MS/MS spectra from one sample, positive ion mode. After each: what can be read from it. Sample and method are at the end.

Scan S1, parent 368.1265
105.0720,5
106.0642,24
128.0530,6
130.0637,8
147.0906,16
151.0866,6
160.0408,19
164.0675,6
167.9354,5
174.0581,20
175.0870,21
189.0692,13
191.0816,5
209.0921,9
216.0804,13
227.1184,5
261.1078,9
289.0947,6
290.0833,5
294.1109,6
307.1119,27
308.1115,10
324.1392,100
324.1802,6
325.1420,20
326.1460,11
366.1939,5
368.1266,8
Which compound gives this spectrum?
Ion C16H22N3O5S+, likely [M+H]+ of C16H21N3O5S; structure open. Elutes at 2.2 min.

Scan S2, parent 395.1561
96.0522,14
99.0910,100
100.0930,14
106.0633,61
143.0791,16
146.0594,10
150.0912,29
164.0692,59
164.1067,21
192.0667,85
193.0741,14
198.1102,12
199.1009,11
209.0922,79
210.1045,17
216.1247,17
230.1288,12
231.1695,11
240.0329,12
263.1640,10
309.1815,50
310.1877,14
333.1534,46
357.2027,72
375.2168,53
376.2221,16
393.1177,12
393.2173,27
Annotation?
By mass alone: 150.0912 C9H12NO+, 99.0910 C5H11N2+. Elutes at 2.2 min.

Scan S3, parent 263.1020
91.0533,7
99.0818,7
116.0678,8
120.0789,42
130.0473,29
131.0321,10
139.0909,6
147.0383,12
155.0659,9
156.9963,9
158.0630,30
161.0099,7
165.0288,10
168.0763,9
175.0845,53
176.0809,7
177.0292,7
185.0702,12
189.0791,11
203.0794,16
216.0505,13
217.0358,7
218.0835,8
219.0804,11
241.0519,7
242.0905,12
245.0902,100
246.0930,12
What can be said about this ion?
Tentative composition C13H15N2O4+. Elutes at 2.4 min.

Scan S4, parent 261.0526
84.0790,4
87.0255,6 [C4H7S+]
112.1128,7
114.0376,11 [C5H8NS+]
116.0703,6 [C5H10NO2+]
120.0770,6
126.0373,3
129.0287,5 [C4H5N2O3+]
132.0420,3
132.0988,4
168.1404,3
169.0238,3
169.0455,5
173.0830,3
175.0859,6
186.0139,4
187.0325,3
203.0933,3
207.0654,3
215.0482,100 [C8H11N2O3S+ (CH2O2 lost)]
216.0538,9
217.0629,4
219.0755,5
243.0565,4
245.0856,17
248.0263,4
255.1021,5
261.0548,38 [precursor]
Best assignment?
Ion C9H13N2O5S+, likely [M+H]+ of C9H12N2O5S; structure open. This scan alone may not settle the call. Confidence 0.81. Elutes at 2.4 min.
Candidates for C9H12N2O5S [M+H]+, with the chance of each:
  CC1(C)SC2C(C(=O)O)NC(=O)N2C1C(=O)O, p=0.24
  none of these, p=0.76

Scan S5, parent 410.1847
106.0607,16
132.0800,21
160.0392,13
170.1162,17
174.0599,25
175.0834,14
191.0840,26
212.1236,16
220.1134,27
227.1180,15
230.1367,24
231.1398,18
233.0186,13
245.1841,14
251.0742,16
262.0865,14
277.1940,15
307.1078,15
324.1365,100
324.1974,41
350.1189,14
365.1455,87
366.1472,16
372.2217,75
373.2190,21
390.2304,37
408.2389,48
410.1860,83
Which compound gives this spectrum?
By mass alone: 132.0800 C9H10N+. Elutes at 2.5 min.

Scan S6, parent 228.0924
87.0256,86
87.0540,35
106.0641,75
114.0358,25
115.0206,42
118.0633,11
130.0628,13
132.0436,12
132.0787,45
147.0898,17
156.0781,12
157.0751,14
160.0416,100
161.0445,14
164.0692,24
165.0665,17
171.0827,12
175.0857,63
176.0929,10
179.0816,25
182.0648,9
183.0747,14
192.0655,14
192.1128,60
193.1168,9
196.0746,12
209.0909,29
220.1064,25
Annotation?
Unassigned. Elutes at 2.6 min.

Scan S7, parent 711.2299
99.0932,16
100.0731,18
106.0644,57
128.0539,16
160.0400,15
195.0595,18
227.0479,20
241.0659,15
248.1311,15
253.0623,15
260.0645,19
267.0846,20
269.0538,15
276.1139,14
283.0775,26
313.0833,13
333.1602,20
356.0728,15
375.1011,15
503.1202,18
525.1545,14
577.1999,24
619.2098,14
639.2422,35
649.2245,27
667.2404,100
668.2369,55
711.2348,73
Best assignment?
Neutral losses: CO2 to 667.2404. By mass alone: 106.0644 C7H8N+. Elutes at 2.6 min.

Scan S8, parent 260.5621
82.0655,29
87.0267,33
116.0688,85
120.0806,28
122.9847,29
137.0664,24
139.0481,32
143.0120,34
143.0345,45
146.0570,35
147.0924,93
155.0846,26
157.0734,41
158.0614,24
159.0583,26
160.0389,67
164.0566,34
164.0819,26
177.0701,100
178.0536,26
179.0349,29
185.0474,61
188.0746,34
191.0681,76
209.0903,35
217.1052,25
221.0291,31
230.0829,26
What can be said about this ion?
Unassigned. Elutes at 2.6 min.

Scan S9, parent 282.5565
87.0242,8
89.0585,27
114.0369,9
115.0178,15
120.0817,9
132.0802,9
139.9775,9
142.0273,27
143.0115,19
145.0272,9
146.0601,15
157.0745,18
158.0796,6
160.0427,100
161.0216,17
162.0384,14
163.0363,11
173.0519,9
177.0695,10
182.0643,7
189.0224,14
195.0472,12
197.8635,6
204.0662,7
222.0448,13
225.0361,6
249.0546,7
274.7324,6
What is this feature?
No annotation. Elutes at 2.7 min.

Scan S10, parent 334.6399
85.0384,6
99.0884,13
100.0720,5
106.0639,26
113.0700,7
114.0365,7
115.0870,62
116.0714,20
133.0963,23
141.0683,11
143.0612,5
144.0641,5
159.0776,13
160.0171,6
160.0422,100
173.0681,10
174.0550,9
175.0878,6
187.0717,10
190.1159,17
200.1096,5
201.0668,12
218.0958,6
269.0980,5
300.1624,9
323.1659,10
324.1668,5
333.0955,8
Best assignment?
By mass alone: 133.0963 C5H13N2O2+, 115.0870 C5H11N2O+, 113.0700 C5H9N2O+. Elutes at 2.7 min.

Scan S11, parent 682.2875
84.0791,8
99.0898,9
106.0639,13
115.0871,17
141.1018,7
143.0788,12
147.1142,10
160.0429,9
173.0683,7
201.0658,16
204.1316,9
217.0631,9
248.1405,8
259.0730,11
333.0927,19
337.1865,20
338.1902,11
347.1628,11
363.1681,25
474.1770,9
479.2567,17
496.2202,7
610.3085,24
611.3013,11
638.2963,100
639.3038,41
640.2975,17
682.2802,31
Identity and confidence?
Neutral losses: CO2 to 638.2963. By mass alone: 115.0871 C5H11N2O+. Elutes at 2.7 min.

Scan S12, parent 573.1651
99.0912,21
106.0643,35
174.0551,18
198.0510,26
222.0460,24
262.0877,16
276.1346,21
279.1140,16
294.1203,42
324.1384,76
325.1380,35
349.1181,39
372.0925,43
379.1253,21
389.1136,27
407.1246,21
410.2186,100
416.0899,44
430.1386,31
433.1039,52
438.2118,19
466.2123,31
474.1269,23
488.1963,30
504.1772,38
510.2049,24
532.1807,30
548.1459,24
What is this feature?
By mass alone: 106.0643 C7H8N+, 99.0912 C5H11N2+. Elutes at 2.8 min.

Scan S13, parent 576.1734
106.0638,45
117.1040,23
160.0397,18
174.0554,20
216.0637,23
219.0828,21
248.1372,34 [C11H19N3NaO2+]
294.1216,36
295.1237,20
302.1218,20
320.1252,26
324.1373,65
325.1436,18
349.1191,48
372.1006,47
389.1102,42
410.2159,100
411.2237,26
416.0950,53
430.1400,36
433.0992,37
460.2013,25
466.2103,28
488.1873,60
504.1894,29
510.2063,19
532.1809,21 [C22H31N5NaO7S+ (CO2 lost)]
548.1444,35 [C21H27N5NaO9S+ (C2H4 lost)]
What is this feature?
Ion C23H31N5NaO9S+, likely [M+Na]+ of C23H31N5O9S; structure open. Another ion of the same compound would help confirm this. Confidence 0.76. Elutes at 2.8 min.

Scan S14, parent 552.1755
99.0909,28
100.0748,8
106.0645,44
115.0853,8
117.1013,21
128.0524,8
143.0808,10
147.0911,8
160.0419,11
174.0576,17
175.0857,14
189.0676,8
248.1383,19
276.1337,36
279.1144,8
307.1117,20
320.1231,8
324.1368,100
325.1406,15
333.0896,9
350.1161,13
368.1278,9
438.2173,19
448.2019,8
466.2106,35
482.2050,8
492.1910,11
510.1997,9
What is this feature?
By mass alone: 147.0911 C9H11N2+, 143.0808 C6H11N2O2+, 117.1013 C5H13N2O+, 106.0645 C7H8N+, 99.0909 C5H11N2+. Elutes at 2.8 min.

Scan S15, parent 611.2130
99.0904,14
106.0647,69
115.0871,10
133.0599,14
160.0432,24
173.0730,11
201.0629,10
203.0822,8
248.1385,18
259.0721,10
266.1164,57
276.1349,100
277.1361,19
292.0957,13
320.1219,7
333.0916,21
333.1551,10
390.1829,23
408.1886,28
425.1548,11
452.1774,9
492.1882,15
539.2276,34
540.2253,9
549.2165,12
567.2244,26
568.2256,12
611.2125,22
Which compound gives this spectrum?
Neutral losses: CO2 to 567.2244. By mass alone: 115.0871 C5H11N2O+, 106.0647 C7H8N+. Elutes at 2.8 min.

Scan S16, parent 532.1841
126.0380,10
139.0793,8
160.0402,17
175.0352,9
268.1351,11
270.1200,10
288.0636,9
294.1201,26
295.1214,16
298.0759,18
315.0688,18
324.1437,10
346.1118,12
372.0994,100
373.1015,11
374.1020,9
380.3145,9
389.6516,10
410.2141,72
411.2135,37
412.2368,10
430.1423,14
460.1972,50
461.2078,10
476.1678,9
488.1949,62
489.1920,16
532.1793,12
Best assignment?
Neutral losses: CO2 to 488.1949. Elutes at 2.8 min.

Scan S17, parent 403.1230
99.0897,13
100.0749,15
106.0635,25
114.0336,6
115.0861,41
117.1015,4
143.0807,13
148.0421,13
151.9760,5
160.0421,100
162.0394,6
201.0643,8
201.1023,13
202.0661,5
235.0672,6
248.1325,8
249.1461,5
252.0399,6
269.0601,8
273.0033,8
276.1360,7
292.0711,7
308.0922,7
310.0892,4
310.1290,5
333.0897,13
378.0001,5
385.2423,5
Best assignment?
By mass alone: 143.0807 C6H11N2O2+, 115.0861 C5H11N2O+. Elutes at 2.8 min.

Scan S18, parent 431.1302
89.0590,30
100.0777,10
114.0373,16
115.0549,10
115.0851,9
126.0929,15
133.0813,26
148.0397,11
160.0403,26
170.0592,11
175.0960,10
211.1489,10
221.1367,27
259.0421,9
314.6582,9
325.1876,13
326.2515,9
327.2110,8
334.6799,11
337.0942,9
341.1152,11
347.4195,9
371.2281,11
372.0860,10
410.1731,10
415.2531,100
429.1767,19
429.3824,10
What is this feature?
By mass alone: 115.0549 C9H7+, 89.0590 C4H9O2+. Often a marker: 89.0590 (polyethylene glycol unit); isomers are possible. Elutes at 2.8 min.

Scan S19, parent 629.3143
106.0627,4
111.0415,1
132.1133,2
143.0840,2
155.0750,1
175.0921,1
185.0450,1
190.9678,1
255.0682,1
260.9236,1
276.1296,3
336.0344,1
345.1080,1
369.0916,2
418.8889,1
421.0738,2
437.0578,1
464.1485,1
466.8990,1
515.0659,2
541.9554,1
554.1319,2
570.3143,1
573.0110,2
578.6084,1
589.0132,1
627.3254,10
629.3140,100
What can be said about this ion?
By mass alone: 132.1133 C5H14N3O+. Elutes at 3.1 min.

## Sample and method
Organism: Homo sapiens
Instrument: maXis impact HD
Preparation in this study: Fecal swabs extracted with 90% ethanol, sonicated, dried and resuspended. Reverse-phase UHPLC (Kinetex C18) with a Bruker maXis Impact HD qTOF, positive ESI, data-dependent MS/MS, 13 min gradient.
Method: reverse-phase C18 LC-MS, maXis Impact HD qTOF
Material: stool (fecal swab)
Extract: 90% ethanol-water
Data set: American Gut Phase 1 - Metabolomics
